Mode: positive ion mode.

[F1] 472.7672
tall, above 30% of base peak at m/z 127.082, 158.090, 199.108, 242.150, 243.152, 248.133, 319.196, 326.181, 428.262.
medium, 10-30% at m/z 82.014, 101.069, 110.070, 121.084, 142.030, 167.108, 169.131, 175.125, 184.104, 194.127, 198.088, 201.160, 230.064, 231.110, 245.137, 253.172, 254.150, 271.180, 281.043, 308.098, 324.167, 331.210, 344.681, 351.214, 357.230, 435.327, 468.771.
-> Small ions: 121.084 C5H13O3+, 101.069 C4H9N2O+. Retention 2.7 min.

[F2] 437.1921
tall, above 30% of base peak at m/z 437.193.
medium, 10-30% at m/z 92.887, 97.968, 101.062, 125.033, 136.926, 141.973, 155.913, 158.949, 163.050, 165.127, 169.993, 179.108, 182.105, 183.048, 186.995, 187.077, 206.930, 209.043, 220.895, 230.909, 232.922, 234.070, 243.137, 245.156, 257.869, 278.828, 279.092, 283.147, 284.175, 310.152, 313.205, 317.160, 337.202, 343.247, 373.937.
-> Best ion formula, uncertain: C24H30NaO6+. A better scan would help confirm this. Much of the strong signal is not assigned to this ion. Retention 4.6 min.

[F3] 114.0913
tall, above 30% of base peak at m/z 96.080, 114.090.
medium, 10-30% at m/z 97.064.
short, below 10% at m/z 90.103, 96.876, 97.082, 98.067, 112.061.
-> Likely formula C6H11NO ([M+H]+, ion C6H12NO+). A better scan would help confirm this. Confidence 0.78. Retention 1.0 min.
Candidates for C6H11NO [M+H]+, with the chance of each: 1-methyl-3-methylidenepyrrolidin-2-ol, C=C1CCN(C)C1O: 10%; 3-methylidenepiperidin-2-ol, C=C1CCCNC1O: 5%; 1-azabicyclo[2.2.1]heptan-7-ol, OC1C2CCN1CC2: 3%; other: 82%
Peak formulas, by exact mass: 96.080: C6H10N+ loss of H2O; 97.064: C6H9O+ loss of NH3; 114.090: precursor

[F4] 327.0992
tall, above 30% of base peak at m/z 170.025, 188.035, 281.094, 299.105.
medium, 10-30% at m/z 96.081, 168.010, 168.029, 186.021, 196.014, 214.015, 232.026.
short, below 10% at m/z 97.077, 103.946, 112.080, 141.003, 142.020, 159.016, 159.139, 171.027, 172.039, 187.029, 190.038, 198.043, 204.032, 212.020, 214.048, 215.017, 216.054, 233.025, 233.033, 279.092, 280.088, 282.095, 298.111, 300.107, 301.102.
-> Precursor loses CO to 299.105, CH2O2 to 281.094. Tentative formulas, best first: C14H19N2O5S+ (87% of fragment height). The first would be C14H18N2O5S as [M+H]+. If C14H19N2O5S+: assigned ions: 299.105 C13H19N2O4S+, 281.094 C13H17N2O3S+, 232.026 C8H10NO5S+, 214.015 C8H8NO4S+, 204.032 C7H10NO4S+, 198.043 C5H12NO5S+, 188.035 C7H10NO3S+, 186.021 C7H8NO3S+, 172.039 C10H6NO2+, 170.025 C7H8NO2S+, 168.029 C7H6NO4+, 168.010 C7H6NO2S+, 96.081 C6H10N+. Retention 1.1 min.

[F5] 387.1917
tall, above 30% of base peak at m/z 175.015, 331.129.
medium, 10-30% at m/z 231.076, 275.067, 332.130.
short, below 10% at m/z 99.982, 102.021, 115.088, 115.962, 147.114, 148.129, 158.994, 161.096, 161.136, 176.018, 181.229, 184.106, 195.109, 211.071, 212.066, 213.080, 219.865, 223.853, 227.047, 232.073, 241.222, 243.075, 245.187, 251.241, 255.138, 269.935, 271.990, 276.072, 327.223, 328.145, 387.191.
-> Best ion formula, uncertain: C19H32O6P+. Confidence 0.66. Retention 4.8 min.
Candidates for C19H31O6P [M+H]+, with the chance of each: CC(C)(C)c1ccc(OP2(=O)OCC(CO)(CO)CO2)c(C(C)(C)C)c1 (in silico): 18%; other: 82%
Peak formulas, by exact mass: 147.114: C11H15+; 175.015: C6H8O4P+; 227.047: C10H12O4P+ loss of C9H20O2; 231.076: C10H16O4P+ loss of C9H16O2; 275.067: C11H16O6P+ loss of C8H16; 331.129: C15H24O6P+ loss of C4H8; 387.191: precursor

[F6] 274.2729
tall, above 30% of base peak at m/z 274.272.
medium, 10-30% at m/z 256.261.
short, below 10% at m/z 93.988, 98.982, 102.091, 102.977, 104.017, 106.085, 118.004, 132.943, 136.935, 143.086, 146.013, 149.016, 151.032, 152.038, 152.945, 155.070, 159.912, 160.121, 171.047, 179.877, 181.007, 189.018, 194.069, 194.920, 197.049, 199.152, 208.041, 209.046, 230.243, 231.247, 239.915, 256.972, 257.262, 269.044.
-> Best ion formula, uncertain: C16H36NO2+. Retention 4.2 min.

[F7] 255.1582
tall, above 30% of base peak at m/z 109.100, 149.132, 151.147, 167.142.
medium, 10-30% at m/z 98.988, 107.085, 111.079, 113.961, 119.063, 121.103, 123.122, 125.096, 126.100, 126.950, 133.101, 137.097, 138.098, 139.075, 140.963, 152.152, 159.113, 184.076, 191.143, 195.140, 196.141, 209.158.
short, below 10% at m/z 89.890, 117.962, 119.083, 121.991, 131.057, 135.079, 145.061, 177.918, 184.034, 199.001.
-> Best ion formula, uncertain: C14H23O4+. Confidence 0.55. Retention 4.0 min.
Peak formulas, by exact mass: 107.085: C8H11+ loss of C6H12O4; 109.100: C8H13+ loss of C6H10O4; 111.079: C7H11O+ loss of C7H12O3; 125.096: C8H13O+ loss of C6H10O3; 133.101: C10H13+ loss of C4H10O4; 135.079: C9H11O+ loss of C5H12O3; 139.075: C8H11O2+ loss of C6H12O2; 149.132: C11H17+ loss of C3H6O4; 151.147: C11H19+ loss of C3H4O4; 167.142: C11H19O+ loss of C3H4O3; 191.143: C13H19O+ loss of CH2O2 + H2O

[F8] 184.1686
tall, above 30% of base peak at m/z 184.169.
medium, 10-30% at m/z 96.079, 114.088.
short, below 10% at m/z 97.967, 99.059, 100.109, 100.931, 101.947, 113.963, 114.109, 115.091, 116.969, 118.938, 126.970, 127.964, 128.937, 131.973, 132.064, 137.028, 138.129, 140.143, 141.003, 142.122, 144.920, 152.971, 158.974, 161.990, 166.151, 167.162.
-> Composition C11H22NO+; not identified further. A better scan would help confirm this. Retention 3.8 min.

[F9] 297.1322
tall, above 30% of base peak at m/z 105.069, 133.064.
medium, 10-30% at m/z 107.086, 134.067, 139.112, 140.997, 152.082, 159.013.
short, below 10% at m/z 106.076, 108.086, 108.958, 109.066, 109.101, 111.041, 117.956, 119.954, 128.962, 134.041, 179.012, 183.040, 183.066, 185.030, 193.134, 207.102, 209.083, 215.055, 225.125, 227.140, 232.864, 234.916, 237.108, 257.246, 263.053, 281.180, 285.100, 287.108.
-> Best ion formula, uncertain: C15H21O6+. Confidence 0.58. Retention 4.5 min.
Peak formulas, by exact mass: 105.069: C8H9+ loss of C7H12O6; 107.086: C8H11+ loss of C7H10O6; 109.066: C7H9O+ loss of C8H12O5; 109.101: C8H13+ loss of C7H8O6; 133.064: C9H9O+ loss of C6H12O5; 139.112: C9H15O+ loss of C6H6O5; 183.066: C9H11O4+ loss of C6H10O2; 207.102: C12H15O3+ loss of C3H6O3; 215.055: C9H11O6+ loss of C6H10; 237.108: C13H17O4+ loss of C2H4O2

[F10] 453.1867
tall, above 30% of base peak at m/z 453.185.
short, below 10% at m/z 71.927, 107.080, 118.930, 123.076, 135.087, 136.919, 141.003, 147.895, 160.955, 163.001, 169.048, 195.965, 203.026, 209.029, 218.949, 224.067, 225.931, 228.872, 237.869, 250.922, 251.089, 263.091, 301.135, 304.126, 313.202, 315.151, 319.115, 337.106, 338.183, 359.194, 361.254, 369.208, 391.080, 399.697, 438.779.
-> Best ion formula, uncertain: C24H30NaO7+. A better scan would help confirm this. Retention 4.5 min.

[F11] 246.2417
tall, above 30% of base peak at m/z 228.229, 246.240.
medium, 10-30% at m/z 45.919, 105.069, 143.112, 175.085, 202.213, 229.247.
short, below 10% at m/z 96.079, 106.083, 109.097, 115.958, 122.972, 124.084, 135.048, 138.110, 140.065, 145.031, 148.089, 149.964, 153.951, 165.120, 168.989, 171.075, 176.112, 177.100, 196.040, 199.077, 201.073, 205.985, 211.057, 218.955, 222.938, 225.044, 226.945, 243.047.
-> Best ion formula, uncertain: C14H32NO2+. Retention 3.4 min.

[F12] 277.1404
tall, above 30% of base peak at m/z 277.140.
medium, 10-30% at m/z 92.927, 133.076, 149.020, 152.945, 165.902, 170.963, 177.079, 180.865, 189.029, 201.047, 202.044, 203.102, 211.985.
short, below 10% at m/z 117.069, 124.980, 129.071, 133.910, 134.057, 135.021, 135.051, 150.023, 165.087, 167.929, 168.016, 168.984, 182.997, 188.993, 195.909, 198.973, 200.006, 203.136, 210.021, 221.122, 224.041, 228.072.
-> Composition C14H22NaO4+; not identified further. This ion alone may not settle the call. Much of the strong signal is not assigned to this ion. Retention 4.0 min.

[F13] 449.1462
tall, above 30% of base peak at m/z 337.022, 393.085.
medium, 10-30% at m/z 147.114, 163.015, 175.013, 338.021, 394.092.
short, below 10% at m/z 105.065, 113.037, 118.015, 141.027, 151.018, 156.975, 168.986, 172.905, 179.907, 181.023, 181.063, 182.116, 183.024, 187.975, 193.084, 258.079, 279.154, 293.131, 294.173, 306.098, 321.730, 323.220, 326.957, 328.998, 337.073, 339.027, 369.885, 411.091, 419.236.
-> Best ion formula, uncertain: C19H31O8P2+. A better scan would help confirm this. Confidence 0.71. Retention 4.1 min.
Candidates for C19H30O8P2 [M+H]+, with the chance of each: CC(C)(C)c1ccc(OP2(=O)OCC3(COP(=O)(O)OC3)CO2)c(C(C)(C)C)c1: 32%; other: 68%
Peak formulas, by exact mass: 113.037: C9H5+; 163.015: C5H8O4P+; 175.013: C6H8O4P+; 181.023: C5H10O5P+; 181.063: C13H9O+; 193.084: C11H13O3+; 293.131: C16H22O3P+ loss of C3H9O5P; 337.022: C11H15O8P2+ loss of C8H16; 337.073: C16H19O4P2+ loss of C3H12O4; 393.085: C15H23O8P2+ loss of C4H8

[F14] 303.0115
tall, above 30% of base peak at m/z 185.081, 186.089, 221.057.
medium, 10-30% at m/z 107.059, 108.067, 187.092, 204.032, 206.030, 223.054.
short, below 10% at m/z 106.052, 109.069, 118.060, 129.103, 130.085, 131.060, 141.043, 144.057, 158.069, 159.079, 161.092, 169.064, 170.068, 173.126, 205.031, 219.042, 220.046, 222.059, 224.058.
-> Precursor loses SO3 to 223.054. Tentative formulas, best first: C12H13Cl2N2OS+ (60% of fragment height). Retention 0.7 min.

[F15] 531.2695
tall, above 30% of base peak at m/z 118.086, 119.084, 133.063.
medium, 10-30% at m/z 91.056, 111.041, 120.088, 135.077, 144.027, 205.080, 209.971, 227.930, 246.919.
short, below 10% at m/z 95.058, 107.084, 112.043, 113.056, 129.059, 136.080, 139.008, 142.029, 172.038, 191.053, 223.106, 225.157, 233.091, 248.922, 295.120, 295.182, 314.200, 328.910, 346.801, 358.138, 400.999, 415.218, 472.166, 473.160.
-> Small ions: 118.086 C5H12NO2+. Retention 5.0 min.

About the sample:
Organism: Homo sapiens
Mass spectrometer: maXis
Preparation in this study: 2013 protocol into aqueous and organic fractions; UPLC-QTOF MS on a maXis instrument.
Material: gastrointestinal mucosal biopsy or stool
Method: organic extract, maXis
Dataset: Human dataset
Tags: Human, Gastrointestinal tract
